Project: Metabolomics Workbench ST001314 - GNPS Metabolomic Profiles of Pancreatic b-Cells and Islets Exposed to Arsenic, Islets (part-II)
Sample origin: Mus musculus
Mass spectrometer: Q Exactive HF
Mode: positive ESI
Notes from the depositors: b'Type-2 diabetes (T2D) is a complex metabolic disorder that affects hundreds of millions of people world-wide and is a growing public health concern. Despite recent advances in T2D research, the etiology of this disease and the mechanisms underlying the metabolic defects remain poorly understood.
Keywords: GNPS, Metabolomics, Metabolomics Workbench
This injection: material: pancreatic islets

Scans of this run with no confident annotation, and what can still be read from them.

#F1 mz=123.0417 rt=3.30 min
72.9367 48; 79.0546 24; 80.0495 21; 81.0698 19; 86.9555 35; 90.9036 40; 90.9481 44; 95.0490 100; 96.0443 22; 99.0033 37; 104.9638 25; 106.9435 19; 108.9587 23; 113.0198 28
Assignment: Ion formula probably C5H8NaO2+. Another ion of the same compound would help confirm this.

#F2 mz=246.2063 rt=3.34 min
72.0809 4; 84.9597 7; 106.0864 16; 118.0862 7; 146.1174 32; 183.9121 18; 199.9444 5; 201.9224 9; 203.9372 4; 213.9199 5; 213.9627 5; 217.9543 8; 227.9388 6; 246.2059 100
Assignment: Main product ions: 146.1174 C7H16NO2+, 106.0864 C4H12NO2+. Ion C13H28NO3+, likely [M+H]+ of C13H27NO3; structure open.

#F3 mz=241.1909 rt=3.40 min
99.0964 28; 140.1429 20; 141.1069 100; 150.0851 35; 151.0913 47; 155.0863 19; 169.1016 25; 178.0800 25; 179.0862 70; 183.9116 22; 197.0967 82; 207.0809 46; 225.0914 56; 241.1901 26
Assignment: No formula scored well. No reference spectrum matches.

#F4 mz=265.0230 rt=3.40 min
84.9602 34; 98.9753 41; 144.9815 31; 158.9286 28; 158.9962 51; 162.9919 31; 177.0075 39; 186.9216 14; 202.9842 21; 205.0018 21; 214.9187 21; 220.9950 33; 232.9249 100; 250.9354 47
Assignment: Losses from the precursor: C2H4O2 to 205.0018, C6H12O6 to 84.9602. No formula scored well. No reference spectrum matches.

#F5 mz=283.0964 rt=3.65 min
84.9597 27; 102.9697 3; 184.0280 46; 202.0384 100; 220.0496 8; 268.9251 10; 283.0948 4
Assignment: Likely calcium adduct ion: CaC11H19N2O4+. (p = 0.77)

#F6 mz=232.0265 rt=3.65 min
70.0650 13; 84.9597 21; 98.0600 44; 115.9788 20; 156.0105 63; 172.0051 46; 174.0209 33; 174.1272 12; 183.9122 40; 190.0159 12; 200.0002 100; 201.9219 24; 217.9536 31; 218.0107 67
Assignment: Likely iron adduct ion: FeC8H13N2ONa+. (p = 0.73)

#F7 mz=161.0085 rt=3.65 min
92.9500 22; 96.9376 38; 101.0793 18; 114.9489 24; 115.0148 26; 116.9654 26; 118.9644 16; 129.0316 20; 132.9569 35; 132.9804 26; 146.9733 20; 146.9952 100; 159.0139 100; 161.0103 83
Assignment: No formula scored well. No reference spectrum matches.

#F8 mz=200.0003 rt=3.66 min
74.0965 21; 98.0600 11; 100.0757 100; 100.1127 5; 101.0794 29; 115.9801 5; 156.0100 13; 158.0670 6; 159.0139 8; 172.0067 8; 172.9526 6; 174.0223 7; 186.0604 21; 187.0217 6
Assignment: Losses from the precursor: CO2 to 156.0100. No formula scored well. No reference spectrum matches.

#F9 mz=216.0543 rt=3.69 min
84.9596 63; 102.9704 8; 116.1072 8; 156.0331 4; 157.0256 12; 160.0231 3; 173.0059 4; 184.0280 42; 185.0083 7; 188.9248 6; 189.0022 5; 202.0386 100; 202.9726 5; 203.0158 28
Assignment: Losses from the precursor: CH4O to 184.0280. No formula scored well. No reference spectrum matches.

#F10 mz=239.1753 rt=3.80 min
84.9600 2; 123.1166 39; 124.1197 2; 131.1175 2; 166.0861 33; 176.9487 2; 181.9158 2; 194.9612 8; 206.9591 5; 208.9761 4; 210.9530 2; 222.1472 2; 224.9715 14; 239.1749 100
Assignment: Peaks explained: 166.0861 C9H12NO2+, 131.1175 C6H15N2O+, 123.1166 C9H15+. Ion C13H23N2O2+, likely [M+H]+ of C13H22N2O2; structure open. (p = 0.76).
Chance of each structure for C13H22N2O2 [M+H]+: 1-(2,2,6,6-tetramethylpiperidin-4-yl)pyrrolidine-2,5-dione, CC1(C)CC(N2C(=O)CCC2=O)CC(C)(C)N1, p=24% | 1-(2,2,6,6-tetramethylpiperidin-4-yl)pyrrolidine-2,4-dione, CC1(C)CC(N2CC(=O)CC2=O)CC(C)(C)N1, p=16% | 3-(2,2,6,6-tetramethylpiperidin-4-yl)pyrrolidine-2,5-dione, CC1(C)CC(C2CC(=O)NC2=O)CC(C)(C)N1, p=6% | none of these, p=54%

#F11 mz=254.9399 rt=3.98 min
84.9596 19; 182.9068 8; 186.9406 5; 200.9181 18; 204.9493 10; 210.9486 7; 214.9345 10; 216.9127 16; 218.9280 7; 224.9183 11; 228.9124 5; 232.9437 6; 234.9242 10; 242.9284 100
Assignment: Likely inorganic or metal-containing ion. (p = 0.80)

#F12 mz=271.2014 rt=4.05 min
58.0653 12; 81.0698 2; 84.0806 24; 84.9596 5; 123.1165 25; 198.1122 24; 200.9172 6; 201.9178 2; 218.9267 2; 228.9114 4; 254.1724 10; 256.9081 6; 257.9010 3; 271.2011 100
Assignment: Candidate ion formulas, none certain: C14H27N2O3+ 0.95. The first would be C14H26N2O3 as [M+H]+. Under C14H27N2O3+: fragment formulas: 198.1122 C10H16NO3+, 123.1165 C9H15+, 84.0806 C5H10N+, 58.0653 C3H8N+. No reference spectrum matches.

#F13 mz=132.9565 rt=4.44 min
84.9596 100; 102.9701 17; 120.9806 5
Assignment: Likely inorganic or metal-containing ion. (p = 0.65)

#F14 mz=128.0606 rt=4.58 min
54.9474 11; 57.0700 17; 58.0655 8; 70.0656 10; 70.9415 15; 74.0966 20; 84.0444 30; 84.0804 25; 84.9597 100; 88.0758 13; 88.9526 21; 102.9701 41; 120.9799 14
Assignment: No formula scored well. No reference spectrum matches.

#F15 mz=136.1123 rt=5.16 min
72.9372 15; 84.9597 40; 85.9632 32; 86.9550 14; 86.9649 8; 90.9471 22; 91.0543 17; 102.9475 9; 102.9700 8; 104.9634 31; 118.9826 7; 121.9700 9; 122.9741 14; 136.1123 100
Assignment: Losses from the precursor: C2H7N to 91.0543. Ion formula probably C9H14N+. This spectrum alone may not be enough to confirm it.

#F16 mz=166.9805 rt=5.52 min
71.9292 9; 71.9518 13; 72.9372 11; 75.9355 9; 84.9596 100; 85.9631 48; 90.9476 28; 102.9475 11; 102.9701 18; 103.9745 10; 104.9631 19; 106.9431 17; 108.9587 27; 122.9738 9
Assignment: Likely inorganic or metal-containing ion. (p = 0.80)

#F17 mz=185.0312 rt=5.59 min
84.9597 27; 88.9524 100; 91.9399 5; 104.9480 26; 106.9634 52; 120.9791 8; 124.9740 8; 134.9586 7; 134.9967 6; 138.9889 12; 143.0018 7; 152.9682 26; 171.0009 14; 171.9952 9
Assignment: Likely inorganic or metal-containing ion. (p = 0.80)

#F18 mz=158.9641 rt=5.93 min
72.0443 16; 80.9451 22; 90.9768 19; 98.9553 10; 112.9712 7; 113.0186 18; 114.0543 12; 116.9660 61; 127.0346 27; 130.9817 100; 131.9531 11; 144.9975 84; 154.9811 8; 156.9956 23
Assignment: Likely inorganic or metal-containing ion. A better scan would help confirm this. (p = 0.78)

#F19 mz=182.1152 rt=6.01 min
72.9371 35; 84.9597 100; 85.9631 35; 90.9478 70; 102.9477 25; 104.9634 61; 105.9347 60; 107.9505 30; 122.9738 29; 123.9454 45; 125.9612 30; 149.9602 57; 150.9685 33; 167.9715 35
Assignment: The ion is C8H17NNaO2+. Another ion of the same compound would help confirm this. Much of the strong signal is not assigned to this ion.

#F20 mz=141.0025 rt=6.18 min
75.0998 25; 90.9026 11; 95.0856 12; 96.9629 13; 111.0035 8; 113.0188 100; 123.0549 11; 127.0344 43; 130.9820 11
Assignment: No formula scored well. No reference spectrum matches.

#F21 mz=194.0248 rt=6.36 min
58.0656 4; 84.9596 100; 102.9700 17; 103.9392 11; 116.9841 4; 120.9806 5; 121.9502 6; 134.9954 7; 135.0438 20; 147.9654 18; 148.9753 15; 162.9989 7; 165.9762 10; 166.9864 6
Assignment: Likely inorganic or metal-containing ion. (p = 0.65)

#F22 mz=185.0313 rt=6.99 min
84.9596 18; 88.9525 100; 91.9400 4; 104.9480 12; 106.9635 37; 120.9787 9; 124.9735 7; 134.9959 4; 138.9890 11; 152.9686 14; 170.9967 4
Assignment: Likely inorganic or metal-containing ion. (p = 0.80)

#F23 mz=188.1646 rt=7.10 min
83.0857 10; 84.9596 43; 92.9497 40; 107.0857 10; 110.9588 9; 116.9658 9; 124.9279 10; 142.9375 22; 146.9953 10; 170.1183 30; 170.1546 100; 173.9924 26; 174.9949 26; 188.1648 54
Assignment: Losses from the precursor: H2O to 170.1546. Ion C10H22NO2+, likely [M+H]+ of C10H21NO2; structure open. Much of the strong signal is not assigned to this ion.

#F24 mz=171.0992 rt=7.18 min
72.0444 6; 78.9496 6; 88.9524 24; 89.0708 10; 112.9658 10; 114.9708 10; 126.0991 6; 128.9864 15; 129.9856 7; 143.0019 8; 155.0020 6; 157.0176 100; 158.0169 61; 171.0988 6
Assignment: No formula scored well. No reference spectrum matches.

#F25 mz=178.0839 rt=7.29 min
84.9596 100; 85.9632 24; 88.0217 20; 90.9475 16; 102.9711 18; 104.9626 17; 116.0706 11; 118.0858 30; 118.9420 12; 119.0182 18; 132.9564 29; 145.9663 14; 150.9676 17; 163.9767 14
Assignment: No formula scored well. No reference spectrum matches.

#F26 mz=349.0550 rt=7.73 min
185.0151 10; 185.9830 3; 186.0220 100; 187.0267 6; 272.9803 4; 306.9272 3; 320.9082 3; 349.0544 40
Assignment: Ion formula probably C16H14N4NaS2+. Another ion of the same compound would help confirm this. (p = 0.82)

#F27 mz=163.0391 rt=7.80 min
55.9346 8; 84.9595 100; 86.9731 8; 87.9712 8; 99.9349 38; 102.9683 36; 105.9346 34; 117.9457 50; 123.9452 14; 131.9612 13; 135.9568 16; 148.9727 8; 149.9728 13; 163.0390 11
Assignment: Likely inorganic or metal-containing ion. (p = 0.80)

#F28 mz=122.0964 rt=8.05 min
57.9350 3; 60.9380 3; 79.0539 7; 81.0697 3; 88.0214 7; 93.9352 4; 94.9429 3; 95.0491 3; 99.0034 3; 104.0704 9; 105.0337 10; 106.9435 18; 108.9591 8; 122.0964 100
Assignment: Ion formula probably C8H12N+. This spectrum alone may not be enough to confirm it.

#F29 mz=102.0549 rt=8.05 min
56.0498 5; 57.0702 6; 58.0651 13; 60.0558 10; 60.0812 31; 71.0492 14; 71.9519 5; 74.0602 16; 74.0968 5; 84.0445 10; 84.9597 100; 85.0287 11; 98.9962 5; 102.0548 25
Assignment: Losses from the precursor: NH3 to 85.0287, H2O to 84.0445, CO to 74.0602, CO2 to 58.0651. Fragments: 85.0287 C4H5O2+, 84.0445 C4H6NO+, 74.0602 C3H8NO+, 58.0651 C3H8N+, 56.0498 C3H6N+. The ion is C4H8NO2+.
